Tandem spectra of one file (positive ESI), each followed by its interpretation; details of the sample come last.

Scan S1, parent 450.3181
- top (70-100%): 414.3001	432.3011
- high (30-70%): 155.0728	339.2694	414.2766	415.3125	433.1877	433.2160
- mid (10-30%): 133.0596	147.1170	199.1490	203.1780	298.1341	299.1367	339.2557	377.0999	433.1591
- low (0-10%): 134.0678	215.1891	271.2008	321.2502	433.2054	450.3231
Tentative composition C26H44NO5+. A better scan would help confirm this. It comes off at 0.5 min.

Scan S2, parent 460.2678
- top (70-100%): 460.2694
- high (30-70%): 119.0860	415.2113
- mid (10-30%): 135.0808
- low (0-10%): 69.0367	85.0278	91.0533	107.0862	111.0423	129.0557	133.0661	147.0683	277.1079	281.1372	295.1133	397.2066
Tentative composition C26H38NO6+. It comes off at 0.5 min.
Fragment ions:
119.0860 C9H11+
135.0808 C9H11O+
281.1372 C15H21O5+ loss of C11H17NO
415.2113 C24H31O6+ loss of C2H7N
460.2694 C26H38NO6+ precursor

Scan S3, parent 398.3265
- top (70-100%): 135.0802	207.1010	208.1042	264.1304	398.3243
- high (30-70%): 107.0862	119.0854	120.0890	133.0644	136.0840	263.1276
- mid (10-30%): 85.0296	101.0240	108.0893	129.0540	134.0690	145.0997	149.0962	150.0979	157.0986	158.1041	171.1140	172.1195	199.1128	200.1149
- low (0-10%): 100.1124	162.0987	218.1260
Tentative composition C23H44NO4+. It comes off at 1.2 min.

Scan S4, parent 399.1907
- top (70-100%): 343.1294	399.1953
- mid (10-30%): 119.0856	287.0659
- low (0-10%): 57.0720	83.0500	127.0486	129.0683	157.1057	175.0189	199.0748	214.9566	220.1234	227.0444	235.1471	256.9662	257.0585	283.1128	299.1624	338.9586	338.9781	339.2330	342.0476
Precursor loses C4H8 to 343.1294. By mass alone: 119.0856 C9H11+, 83.0500 C5H7O+. Formula candidates: C22H27N2O5+ 0.48. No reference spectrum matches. It comes off at 0.9 min.

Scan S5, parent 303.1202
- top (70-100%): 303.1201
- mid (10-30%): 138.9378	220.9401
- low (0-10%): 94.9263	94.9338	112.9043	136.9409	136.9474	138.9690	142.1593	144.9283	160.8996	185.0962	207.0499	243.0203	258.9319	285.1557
Composition C15H20NaO5+; not identified further. This ion alone may not settle the call. It comes off at 0.5 min.

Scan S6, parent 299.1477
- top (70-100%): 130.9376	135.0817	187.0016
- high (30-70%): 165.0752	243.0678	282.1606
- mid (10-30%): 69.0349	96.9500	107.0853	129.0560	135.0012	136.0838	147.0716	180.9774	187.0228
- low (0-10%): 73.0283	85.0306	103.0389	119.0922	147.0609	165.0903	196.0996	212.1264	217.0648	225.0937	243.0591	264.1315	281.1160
By mass alone: 107.0853 C8H11+, 103.0389 C4H7O3+, 73.0283 C3H5O2+. No formula scored well. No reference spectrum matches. It comes off at 0.5 min.

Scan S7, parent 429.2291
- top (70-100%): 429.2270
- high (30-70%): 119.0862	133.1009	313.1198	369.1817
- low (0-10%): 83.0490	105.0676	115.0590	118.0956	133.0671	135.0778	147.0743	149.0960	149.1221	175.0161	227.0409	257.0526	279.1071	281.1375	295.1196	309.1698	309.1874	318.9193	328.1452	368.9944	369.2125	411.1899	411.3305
By mass alone: 133.1009 C10H13+, 119.0862 C9H11+. No formula scored well. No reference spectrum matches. It comes off at 0.7 min.

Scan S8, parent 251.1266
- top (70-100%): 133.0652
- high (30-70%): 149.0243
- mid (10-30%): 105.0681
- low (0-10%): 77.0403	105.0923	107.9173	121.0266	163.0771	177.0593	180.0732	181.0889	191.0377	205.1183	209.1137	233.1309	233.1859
Tentative composition C12H20NaO4+. The call may need more than this one scan. It comes off at 1.0 min.
Fragment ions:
121.0266 C5H6NaO2+ loss of C7H14O2
133.0652 C9H9O+ loss of C3H11NaO3

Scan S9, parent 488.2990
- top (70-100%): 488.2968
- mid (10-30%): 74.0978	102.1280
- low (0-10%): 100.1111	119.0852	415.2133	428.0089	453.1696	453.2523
By mass alone: 119.0852 C9H11+, 102.1280 C6H16N+, 100.1111 C6H14N+. No formula scored well. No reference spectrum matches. It comes off at 0.6 min.

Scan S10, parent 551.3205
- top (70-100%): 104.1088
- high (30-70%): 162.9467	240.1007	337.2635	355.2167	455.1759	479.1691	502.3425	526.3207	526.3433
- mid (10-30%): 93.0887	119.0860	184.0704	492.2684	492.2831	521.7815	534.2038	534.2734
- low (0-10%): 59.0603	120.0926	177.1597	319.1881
By mass alone: 119.0860 C9H11+, 59.0603 C2H7N2+. No formula scored well. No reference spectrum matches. It comes off at 1.2 min.

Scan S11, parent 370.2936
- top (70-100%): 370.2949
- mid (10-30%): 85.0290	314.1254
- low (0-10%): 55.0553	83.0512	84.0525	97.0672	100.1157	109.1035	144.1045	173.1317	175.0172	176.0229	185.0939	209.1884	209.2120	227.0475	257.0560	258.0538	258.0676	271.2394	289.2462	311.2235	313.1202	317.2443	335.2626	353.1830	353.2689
Tentative composition C21H40NO4+. The call may need more than this one scan. It comes off at 0.8 min.

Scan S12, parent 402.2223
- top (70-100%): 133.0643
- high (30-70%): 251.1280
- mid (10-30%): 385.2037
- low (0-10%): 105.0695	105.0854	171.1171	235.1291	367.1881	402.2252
Formula candidates: C18H32N3O7+ 0.15. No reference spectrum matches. It comes off at 1.0 min.

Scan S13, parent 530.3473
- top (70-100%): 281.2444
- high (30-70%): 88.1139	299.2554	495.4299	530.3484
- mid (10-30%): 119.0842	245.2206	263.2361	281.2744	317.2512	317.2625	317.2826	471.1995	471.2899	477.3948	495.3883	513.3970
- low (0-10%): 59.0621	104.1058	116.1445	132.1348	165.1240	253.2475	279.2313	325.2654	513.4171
Tentative composition C24H53NO9P+. This ion alone may not settle the call. It comes off at 1.2 min.

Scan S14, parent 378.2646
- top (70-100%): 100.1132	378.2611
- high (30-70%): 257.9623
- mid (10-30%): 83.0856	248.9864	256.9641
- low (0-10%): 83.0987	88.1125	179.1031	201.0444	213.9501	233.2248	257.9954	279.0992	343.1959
Tentative composition C22H36NO4+. A better scan would help confirm this. It comes off at 1.2 min.

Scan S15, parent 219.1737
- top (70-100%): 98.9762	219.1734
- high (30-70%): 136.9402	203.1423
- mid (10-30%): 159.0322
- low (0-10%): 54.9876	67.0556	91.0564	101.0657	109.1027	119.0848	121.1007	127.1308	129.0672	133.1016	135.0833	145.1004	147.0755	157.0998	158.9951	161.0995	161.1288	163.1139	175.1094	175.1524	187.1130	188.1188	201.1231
Composition C15H23O+; not identified further. Some main peaks are unassigned, so the spectrum may be mixed. It comes off at 0.5 min.

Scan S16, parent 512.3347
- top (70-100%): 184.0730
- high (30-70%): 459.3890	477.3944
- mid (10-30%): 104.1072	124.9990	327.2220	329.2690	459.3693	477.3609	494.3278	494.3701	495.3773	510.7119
Tentative composition C24H51NO8P+. It comes off at 1.2 min.

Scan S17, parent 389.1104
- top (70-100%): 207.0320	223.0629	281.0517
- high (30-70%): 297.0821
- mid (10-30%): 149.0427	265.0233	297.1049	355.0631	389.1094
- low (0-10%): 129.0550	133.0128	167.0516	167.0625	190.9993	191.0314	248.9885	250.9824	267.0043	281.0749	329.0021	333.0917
Reads as siloxane background ion. It comes off at 1.4 min.

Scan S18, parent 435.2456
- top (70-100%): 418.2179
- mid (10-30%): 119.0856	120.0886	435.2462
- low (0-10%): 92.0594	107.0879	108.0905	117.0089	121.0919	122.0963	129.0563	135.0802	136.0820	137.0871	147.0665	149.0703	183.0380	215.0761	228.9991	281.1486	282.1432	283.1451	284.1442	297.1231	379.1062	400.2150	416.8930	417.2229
Precursor loses NH3 to 418.2179. By mass alone: 119.0856 C9H11+. No formula scored well. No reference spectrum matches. It comes off at 0.6 min.

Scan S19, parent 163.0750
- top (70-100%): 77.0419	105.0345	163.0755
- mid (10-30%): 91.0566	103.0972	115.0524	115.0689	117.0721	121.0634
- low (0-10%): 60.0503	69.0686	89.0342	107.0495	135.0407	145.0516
Tentative composition C10H11O2+. May be an in-source fragment. It comes off at 0.5 min.

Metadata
Organism listed for the study: Homo sapiens
Title: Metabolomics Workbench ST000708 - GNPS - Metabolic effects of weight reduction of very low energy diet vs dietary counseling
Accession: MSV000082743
